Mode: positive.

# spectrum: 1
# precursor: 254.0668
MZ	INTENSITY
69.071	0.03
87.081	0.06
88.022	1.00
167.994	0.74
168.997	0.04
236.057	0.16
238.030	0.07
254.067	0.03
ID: C12H16NOS2+; most likely C12H15NOS2 as [M+H]+. No structure assigned. RT = 1359 s.
Peak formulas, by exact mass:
  87.081: C5H11O+
  88.022: C3H6NS+
  167.994: C7H6NS2+
  236.057: C12H14NS2+
  254.067: C12H16NOS2+ precursor
Candidates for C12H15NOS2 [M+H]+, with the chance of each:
  4-(1,3-benzothiazol-2-ylsulfanyl)-2-methylbutan-2-ol, CC(C)(O)CCSc1nc2ccccc2s1, p=0.04
  5-(1,3-benzothiazol-2-ylsulfanyl)pentan-1-ol, OCCCCCSc1nc2ccccc2s1, p=0.04
  3-(1,3-benzothiazol-2-ylsulfanyl)pentan-3-ol, CCC(O)(CC)Sc1nc2ccccc2s1, p=0.03
  other, p=0.89

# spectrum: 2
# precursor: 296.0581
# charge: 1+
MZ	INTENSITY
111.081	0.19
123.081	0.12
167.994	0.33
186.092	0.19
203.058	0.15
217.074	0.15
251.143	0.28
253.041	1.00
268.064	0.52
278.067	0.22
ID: Tentative formulas, best first: C13H14NO5S+ 0.54. The first would be C13H13NO5S as [M+H]+. Assuming C13H14NO5S+: assigned ions: 268.064 C12H14NO4S+, 186.092 C12H12NO+, 123.081 C8H11O+, 111.081 C7H11O+. Losses from the precursor: CO to 268.064. RT = 1360 s

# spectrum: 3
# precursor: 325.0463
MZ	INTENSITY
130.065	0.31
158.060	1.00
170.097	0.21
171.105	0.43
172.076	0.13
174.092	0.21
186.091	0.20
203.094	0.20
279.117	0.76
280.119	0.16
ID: Ion formula probably C17H13N2OS2+. RT = 1360 s

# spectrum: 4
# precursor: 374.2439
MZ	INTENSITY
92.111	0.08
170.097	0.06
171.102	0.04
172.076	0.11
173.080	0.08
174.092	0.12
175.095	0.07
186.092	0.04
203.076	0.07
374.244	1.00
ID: Ion formula probably C21H32N3O3+. RT = 1355 s.
Peak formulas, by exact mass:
  172.076: C11H10NO+
  186.092: C12H12NO+
  374.244: C21H32N3O3+ precursor
Candidates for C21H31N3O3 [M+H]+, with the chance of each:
  CCCCCCCNC(=O)Oc1ccc2c(c1)C1(C)C=CN(C)OC1N2C (in silico), p=0.11
  other, p=0.89

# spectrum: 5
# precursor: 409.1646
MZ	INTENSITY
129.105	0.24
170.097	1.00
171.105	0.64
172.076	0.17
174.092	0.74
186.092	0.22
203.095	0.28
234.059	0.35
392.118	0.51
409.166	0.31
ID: Tentative formulas, best first: C16H29N2O8S+ 0.08. RT = 1359 s

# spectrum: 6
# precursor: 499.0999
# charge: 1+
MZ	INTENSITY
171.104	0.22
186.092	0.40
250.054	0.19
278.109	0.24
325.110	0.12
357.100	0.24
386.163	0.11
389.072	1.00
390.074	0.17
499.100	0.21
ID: Tentative formulas, best first: C24H23N2O6S2+ 0.28. RT = 1354 s

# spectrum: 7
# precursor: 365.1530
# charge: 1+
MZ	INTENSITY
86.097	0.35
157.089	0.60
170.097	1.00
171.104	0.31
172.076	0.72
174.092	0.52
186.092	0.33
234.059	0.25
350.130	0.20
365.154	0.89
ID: Tentatively CC(C)CC(NS(=O)(=O)c1cccc2c(N(C)C)cccc12)C(=O)O or a related isomer (C18H24N2O4S, [M+H]+). RT = 1358 s.
Peak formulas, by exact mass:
  86.097: C5H12N+
  157.089: C11H11N+•
  172.076: C11H10NO+
  186.092: C12H12NO+
  234.059: C12H12NO2S+
  350.130: C17H22N2O4S+•
  365.154: C18H25N2O4S+ precursor
Candidates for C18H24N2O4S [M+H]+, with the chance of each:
  CC(C)CC(NS(=O)(=O)c1cccc2c(N(C)C)cccc12)C(=O)O, p=0.34
  CCC(C)C(NS(=O)(=O)c1cccc2c(N(C)C)cccc12)C(=O)O, p=0.14
  other, p=0.52

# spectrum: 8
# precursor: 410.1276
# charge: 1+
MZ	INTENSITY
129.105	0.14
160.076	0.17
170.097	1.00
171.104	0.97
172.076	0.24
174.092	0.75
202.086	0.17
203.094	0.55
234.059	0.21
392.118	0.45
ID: Ion formula probably C22H21ClN3O3+. RT = 1360 s.
Peak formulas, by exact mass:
  160.076: C10H10NO+
  172.076: C11H10NO+
  202.086: C12H12NO2+
  203.094: C12H13NO2+•
  392.118: C22H19ClN3O2+

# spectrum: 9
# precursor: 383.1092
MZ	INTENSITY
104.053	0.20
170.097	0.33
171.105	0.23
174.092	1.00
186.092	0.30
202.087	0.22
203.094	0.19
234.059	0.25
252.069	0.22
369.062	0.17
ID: Tentatively CSCCC(NS(=O)(=O)c1cccc2c(N(C)C)cccc12)C(=O)O (C17H22N2O4S2, [M+H]+). RT = 1356 s.
Peak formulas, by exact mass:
  104.053: C4H10NS+
  186.092: C12H12NO+
  202.087: C12H12NO2+
  203.094: C10H19S2+
  234.059: C12H12NO2S+
  252.069: C12H14NO3S+
Candidates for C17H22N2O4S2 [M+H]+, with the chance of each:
  CSCCC(NS(=O)(=O)c1cccc2c(N(C)C)cccc12)C(=O)O, p=0.56
  other, p=0.44

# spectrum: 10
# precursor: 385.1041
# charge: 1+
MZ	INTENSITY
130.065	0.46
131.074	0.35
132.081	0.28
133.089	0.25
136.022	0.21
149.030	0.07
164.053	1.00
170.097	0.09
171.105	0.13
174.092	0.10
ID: Tentative formulas, best first: C20H21N2O2S2+ 0.28. Fragments with one fitting formula: 132.081 C9H10N+, 130.065 C9H8N+. Possible markers: 130.065 (indole methylene). RT = 1356 s

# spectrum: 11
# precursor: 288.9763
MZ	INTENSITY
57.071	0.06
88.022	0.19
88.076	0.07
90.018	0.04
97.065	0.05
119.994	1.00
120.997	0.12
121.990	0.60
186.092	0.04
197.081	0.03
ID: Fragments with one fitting formula: 88.076 C4H10NO+, 57.071 C4H9+. RT = 1358 s

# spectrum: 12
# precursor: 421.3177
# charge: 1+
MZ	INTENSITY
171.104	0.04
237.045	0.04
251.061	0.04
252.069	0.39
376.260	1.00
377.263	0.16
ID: Ion formula probably C23H41N4O3+. RT = 1354 s.
Peak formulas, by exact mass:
  376.260: C21H34N3O3+

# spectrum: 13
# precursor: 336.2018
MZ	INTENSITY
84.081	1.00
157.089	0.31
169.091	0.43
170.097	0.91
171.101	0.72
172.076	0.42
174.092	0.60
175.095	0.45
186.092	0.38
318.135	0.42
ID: Ion formula probably C15H30NO7+. This spectrum alone may not be enough to confirm it. RT = 1360 s

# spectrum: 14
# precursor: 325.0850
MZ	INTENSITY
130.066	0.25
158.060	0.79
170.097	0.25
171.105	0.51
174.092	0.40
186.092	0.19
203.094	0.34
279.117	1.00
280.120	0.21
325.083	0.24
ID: Fragments with one fitting formula: 130.066 C9H8N+. Possible markers: 130.066 (indole methylene). RT = 1352 s

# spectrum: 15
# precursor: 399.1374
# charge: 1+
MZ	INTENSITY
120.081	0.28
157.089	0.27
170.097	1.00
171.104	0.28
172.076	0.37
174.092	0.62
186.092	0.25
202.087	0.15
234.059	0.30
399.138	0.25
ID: Tentatively CN(C)c1cccc2c(S(=O)(=O)NC(Cc3ccccc3)C(=O)O)cccc12 (C21H22N2O4S, [M+H]+). RT = 1358 s.
Peak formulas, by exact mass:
  120.081: C8H10N+
  157.089: C11H11N+•
  172.076: C11H10NO+
  186.092: C12H12NO+
  202.087: C12H12NO2+
  234.059: C12H12NO2S+
  399.138: C21H23N2O4S+ precursor
Candidates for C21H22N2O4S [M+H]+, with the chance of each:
  CN(C)c1cccc2c(S(=O)(=O)NC(Cc3ccccc3)C(=O)O)cccc12, p=0.56
  other, p=0.44

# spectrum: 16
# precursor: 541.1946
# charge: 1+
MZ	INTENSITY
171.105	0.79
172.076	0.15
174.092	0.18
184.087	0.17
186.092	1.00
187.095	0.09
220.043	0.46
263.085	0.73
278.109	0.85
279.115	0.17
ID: C27H33N4O4S2+; most likely C27H32N4O4S2 as [M+H]+. No structure assigned. RT = 1354 s.
Peak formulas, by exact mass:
  172.076: C11H10NO+
  184.087: C11H10N3+
  186.092: C12H12NO+
  220.043: C11H10NO2S+
  263.085: C13H15N2O2S+
  278.109: C14H18N2O2S+•

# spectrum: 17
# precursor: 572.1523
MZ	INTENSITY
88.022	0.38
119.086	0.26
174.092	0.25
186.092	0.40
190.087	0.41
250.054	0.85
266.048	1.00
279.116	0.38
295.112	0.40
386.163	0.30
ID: Tentative formulas, best first: C27H30N3O7S2+ 0.18. Fragments with one fitting formula: 119.086 C9H11+. RT = 1359 s

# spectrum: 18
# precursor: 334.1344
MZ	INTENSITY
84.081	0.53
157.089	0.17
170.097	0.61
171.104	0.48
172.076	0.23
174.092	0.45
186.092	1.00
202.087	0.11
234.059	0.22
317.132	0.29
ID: Reads as calcium adduct ion (CaC11H26N4O3S+). RT = 1356 s

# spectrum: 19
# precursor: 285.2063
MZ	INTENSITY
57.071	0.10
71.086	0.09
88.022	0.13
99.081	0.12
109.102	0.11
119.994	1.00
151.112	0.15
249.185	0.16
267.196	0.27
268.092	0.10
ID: C16H29O4+; most likely C16H28O4 as [M+H]+. No structure assigned. RT = 1358 s

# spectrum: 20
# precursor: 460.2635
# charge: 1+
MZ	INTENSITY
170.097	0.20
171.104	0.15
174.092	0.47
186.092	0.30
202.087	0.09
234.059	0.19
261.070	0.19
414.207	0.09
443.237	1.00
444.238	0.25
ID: Ion formula probably C25H38N3O3S+. RT = 1353 s.
Peak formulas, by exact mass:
  186.092: C12H12NO+
  202.087: C12H12NO2+
  234.059: C12H12NO2S+
  261.070: C13H13N2O2S+
  443.237: C25H35N2O3S+

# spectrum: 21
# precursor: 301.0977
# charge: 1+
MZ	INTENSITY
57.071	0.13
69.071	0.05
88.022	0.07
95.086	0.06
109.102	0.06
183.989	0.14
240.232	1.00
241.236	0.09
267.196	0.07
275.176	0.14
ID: Ion formula probably C14H18N2NaO2S+. This ion alone may not settle the call. Much of the strong signal is not assigned to this ion. RT = 1355 s

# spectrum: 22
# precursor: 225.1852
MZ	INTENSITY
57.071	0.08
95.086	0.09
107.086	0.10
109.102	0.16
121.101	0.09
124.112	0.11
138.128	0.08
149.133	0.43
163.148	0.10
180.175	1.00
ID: C14H25O2+; most likely C14H24O2 as [M+H]+. No structure assigned. Much of the strong signal is not assigned to this ion. RT = 1359 s

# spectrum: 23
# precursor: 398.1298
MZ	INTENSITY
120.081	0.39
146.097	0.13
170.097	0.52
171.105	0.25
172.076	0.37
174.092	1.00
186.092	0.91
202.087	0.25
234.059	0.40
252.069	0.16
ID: Fragments with one fitting formula: 146.097 C10H12N+, 120.081 C8H10N+. Possible markers: 120.081 (phenylalanine immonium). RT = 1359 s

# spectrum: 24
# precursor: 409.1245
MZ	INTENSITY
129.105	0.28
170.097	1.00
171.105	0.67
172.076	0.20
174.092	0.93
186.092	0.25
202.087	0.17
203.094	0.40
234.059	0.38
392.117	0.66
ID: Not annotated. RT = 1355 s

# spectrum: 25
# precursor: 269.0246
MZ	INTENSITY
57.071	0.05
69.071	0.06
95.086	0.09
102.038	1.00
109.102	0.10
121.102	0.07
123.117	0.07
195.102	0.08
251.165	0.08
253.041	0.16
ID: Fragments with one fitting formula: 57.071 C4H9+. RT = 1357 s

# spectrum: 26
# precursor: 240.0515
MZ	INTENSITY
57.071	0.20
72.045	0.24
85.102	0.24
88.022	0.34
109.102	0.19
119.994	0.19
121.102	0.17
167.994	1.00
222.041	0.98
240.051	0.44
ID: C11H14NOS2+; most likely C11H13NOS2 as [M+H]+. No structure assigned. This spectrum alone may not be enough to confirm it. RT = 1353 s.
Peak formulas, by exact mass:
  57.071: C4H9+
  72.045: C3H6NO+
  88.022: C3H6NS+
  109.102: C8H13+
  119.994: C3H6NS2+
  121.102: C9H13+
  167.994: C7H6NS2+
  222.041: C11H12NS2+
  240.051: C11H14NOS2+ precursor
Candidates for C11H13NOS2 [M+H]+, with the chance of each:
  3-(1,3-benzothiazol-2-ylsulfanyl)butan-2-ol, CC(O)C(C)Sc1nc2ccccc2s1, p=0.16
  1-(1,3-benzothiazol-2-ylsulfanyl)butan-2-ol, CCC(O)CSc1nc2ccccc2s1, p=0.12
  4-(1,3-benzothiazol-2-ylsulfanyl)butan-2-ol, CC(O)CCSc1nc2ccccc2s1, p=0.04
  other, p=0.68

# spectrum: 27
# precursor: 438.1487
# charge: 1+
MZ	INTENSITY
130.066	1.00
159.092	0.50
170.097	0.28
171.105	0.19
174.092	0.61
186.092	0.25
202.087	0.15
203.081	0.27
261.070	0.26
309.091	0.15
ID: Tentatively CN(C)c1cccc2c(S(=O)(=O)NC(Cc3c[nH]c4ccccc34)C(=O)O)cccc12 (C23H23N3O4S, [M+H]+). Class: Naphthalenes. RT = 1352 s.
Peak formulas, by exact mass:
  130.066: C9H8N+
  159.092: C10H11N2+
  186.092: C12H12NO+
  202.087: C12H12NO2+
  261.070: C13H13N2O2S+
Candidates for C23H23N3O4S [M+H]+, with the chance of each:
  CN(C)c1cccc2c(S(=O)(=O)NC(Cc3c[nH]c4ccccc34)C(=O)O)cccc12, p=0.58
  other, p=0.42

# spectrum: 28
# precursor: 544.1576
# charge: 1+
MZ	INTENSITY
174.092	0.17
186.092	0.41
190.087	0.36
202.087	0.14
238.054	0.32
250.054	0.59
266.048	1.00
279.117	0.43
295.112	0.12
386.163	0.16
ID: No annotation. RT = 1356 s

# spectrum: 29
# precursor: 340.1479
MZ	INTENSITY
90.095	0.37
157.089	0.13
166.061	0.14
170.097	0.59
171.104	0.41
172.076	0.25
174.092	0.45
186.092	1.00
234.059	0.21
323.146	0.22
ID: Tentative formulas, best first: C19H22N3OS+ 0.66. The first would be C19H21N3OS as [M+H]+. Assuming C19H22N3OS+: fragment formulas: 186.092 C12H12NO+, 172.076 C11H10NO+. RT = 1361 s

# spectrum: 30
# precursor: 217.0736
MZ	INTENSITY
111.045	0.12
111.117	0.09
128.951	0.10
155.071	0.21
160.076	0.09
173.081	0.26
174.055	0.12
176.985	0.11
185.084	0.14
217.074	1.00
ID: Fragments with one fitting formula: 111.045 C6H7O2+. RT = 1357 s

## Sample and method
Source given for the study: environmental samples
Material: fracking fluid
Method: amino acid targeted analysis
Title: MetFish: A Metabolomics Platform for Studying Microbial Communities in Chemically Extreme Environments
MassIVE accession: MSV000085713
